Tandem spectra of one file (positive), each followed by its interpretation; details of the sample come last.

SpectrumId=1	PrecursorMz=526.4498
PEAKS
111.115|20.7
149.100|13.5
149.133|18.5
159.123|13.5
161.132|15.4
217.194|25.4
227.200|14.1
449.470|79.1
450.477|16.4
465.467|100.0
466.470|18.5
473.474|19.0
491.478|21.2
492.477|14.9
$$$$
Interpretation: No confident formula. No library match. RT = 18.6 min

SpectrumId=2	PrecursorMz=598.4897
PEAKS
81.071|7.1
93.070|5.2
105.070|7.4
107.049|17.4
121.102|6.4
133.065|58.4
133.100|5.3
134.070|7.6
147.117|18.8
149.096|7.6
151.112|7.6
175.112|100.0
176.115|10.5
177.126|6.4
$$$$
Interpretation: By mass alone: 81.071 C6H9+. No confident formula. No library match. RT = 19.2 min

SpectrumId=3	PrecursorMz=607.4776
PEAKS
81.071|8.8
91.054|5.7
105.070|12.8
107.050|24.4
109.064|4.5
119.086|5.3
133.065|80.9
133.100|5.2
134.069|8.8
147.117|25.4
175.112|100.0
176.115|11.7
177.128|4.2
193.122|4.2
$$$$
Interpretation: By mass alone: 119.086 C9H11+, 81.071 C6H9+. No confident formula. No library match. RT = 19.7 min

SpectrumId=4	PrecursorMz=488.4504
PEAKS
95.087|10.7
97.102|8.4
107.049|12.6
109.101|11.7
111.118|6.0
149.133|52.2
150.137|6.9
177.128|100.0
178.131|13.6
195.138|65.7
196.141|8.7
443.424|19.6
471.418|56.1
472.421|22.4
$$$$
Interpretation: Peaks explained: 471.418 C32H55O2+, 443.424 C31H55O+, 195.138 C12H19O2+, 177.128 C12H17O+, 109.101 C8H13+, 107.049 C7H7O+. Best ion formula, uncertain: C32H58NO2+. Estimated probability 0.65. RT = 19.9 min

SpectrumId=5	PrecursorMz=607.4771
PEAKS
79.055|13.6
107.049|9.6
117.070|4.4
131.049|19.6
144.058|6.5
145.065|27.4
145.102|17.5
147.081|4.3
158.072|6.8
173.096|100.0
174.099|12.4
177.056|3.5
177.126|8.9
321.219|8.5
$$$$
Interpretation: Best ion formula, uncertain: C40H63O4+. This scan alone may not settle the call. Estimated probability 0.54. RT = 18.0 min

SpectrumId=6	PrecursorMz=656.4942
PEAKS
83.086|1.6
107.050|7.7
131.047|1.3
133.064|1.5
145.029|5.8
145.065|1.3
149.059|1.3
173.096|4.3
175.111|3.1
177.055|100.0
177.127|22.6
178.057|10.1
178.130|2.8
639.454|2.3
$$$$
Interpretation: Assigned ions: 177.127 C12H17O+, 177.055 C10H9O3+. Best ion formula, uncertain: C40H66NO6+. Estimated probability 0.54. RT = 18.2 min

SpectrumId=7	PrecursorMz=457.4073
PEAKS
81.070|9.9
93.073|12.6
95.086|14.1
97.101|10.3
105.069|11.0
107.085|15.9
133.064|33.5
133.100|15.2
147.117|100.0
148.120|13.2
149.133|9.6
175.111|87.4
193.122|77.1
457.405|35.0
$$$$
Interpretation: Tentative formulas, best first: C28H57O2S+ 0.50; C31H53O2+ 0.21. If right, neutral C28H56O2S, [M+H]+. If C28H57O2S+: fragments: 133.100 C10H13+, 107.085 C8H11+, 105.069 C8H9+, 95.086 C7H11+. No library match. RT = 19.4 min

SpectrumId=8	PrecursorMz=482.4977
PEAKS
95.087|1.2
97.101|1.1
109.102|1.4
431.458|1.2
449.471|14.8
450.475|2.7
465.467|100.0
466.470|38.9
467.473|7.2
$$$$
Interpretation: C31H64NO2+; most likely C31H60O2 as [M+NH4]+. No structure assigned. Estimated probability 0.77. RT = 18.6 min.
Candidates for C31H60O2 [M+NH4]+, with the chance of each: 12,14-Hentriacontanedione, CCCCCCCCCCCCCCCCCC(=O)CC(=O)CCCCCCCCCCC 0.08; hentriacontane-2,20-dione, CCCCCCCCCCCC(=O)CCCCCCCCCCCCCCCCCC(C)=O 0.05; hentriacontane-2,18-dione, CCCCCCCCCCCCCC(=O)CCCCCCCCCCCCCCCC(C)=O 0.03; none of these 0.84

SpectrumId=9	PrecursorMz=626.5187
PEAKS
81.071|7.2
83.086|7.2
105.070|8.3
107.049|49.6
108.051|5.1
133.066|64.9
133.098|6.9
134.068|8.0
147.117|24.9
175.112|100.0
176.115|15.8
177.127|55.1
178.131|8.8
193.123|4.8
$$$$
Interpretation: By mass alone: 83.086 C6H11+, 81.071 C6H9+. No confident formula. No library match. RT = 19.7 min

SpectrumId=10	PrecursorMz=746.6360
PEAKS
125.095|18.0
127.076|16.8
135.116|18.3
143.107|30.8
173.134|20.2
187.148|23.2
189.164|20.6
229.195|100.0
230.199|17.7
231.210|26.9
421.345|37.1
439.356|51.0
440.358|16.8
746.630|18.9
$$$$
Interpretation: Fragments: 229.195 C17H25+, 143.107 C8H15O2+. Best ion formula, uncertain: C46H84NO6+. Estimated probability 0.65. RT = 19.8 min

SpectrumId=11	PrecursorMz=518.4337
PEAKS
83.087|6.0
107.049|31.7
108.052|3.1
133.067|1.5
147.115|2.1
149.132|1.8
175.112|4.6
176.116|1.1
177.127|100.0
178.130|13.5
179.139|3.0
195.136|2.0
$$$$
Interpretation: By mass alone: 83.087 C6H11+. Tentative formulas, best first: C31H56N3O3+ 0.24. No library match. RT = 18.2 min

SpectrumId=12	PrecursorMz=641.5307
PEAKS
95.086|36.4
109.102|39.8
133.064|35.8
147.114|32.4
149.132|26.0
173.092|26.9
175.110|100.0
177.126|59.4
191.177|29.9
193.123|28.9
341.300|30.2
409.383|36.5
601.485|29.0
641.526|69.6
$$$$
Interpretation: By mass alone: 109.102 C8H13+. No confident formula. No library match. RT = 19.8 min

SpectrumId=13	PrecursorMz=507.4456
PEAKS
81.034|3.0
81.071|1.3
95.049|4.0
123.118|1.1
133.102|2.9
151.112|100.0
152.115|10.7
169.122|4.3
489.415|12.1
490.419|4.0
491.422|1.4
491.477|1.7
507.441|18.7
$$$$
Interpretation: Best ion formula, uncertain: C32H59O4+. Another ion of the same compound would help confirm this. Estimated probability 0.62. RT = 19.0 min

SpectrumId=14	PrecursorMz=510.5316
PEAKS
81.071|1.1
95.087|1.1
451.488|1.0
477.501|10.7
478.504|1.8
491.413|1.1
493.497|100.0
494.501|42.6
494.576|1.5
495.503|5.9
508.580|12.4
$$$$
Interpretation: Best ion formula, uncertain: C33H68NO2+. Estimated probability 0.64. RT = 20.0 min.
Candidates for C33H64O2 [M+NH4]+, with the chance of each: Tritriacontane-12,14-dione, CCCCCCCCCCCCCCCCCCCC(=O)CC(=O)CCCCCCCCCCC 0.11; none of these 0.89

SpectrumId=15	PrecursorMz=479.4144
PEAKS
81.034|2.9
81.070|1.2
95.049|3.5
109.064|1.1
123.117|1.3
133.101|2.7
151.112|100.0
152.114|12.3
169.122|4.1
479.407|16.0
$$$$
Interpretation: Best ion formula, uncertain: C30H55O4+. Another ion of the same compound would help confirm this. Estimated probability 0.52. RT = 17.9 min

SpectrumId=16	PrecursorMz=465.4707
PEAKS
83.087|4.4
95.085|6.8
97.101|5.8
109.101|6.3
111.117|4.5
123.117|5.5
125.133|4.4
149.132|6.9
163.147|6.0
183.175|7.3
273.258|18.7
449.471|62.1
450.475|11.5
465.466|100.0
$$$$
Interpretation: Best ion formula, uncertain: C31H61O2+. Another ion of the same compound would help confirm this. RT = 18.6 min

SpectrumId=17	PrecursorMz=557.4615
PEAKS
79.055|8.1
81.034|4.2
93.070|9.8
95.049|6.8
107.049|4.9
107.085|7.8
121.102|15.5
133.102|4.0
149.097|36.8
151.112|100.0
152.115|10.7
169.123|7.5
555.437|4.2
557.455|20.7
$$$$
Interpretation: By mass alone: 79.055 C6H7+. Tentative formulas, best first: C36H61O4+ 0.10. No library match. RT = 19.4 min

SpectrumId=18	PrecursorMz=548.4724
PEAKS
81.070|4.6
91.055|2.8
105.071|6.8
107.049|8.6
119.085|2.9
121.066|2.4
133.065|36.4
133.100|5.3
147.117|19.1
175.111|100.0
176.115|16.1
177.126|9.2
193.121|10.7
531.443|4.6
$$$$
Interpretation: Assigned ions: 193.121 C12H17O2+, 177.126 C12H17O+, 175.111 C12H15O+, 133.065 C9H9O+. C34H62NO4+; most likely C34H58O4 as [M+NH4]+. No structure assigned. Estimated probability 0.87. RT = 18.8 min

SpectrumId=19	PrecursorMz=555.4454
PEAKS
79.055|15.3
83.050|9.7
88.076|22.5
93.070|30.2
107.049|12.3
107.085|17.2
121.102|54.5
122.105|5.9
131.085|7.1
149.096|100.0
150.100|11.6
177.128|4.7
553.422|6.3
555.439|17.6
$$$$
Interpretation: By mass alone: 88.076 C4H10NO+, 79.055 C6H7+. No confident formula. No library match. RT = 18.7 min

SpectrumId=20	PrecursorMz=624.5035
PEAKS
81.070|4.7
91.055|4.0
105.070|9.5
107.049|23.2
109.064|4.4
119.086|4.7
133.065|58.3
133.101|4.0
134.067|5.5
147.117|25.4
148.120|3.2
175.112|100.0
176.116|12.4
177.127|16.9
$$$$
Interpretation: Peaks explained: 175.112 C12H15O+, 133.065 C9H9O+, 107.049 C7H7O+. Best ion formula, uncertain: C40H66NO4+. Estimated probability 0.61. RT = 19.6 min

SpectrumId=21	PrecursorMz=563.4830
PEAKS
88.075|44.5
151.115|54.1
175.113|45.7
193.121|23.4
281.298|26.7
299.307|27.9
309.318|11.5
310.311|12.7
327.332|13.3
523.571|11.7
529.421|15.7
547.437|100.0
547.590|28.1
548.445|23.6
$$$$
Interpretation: By mass alone: 88.075 C4H10NO+. No confident formula. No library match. RT = 18.0 min

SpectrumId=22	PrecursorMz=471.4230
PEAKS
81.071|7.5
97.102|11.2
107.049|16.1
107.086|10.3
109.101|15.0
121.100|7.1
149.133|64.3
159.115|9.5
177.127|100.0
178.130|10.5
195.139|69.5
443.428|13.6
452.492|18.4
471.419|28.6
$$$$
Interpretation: Precursor loses CO to 443.428. By mass alone: 97.102 C7H13+, 81.071 C6H9+. Tentative formulas, best first: C32H55O2+ 0.18. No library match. RT = 19.7 min

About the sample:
Organism or sample type: Euphorbia hyssopifolia
Instrument: Maxis II q-TOF
Preparation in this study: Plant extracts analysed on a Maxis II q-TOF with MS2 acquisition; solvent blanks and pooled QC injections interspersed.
Sample: material: stem
Data set: Various plant parts
Keywords: Euphorbia, LC-MS
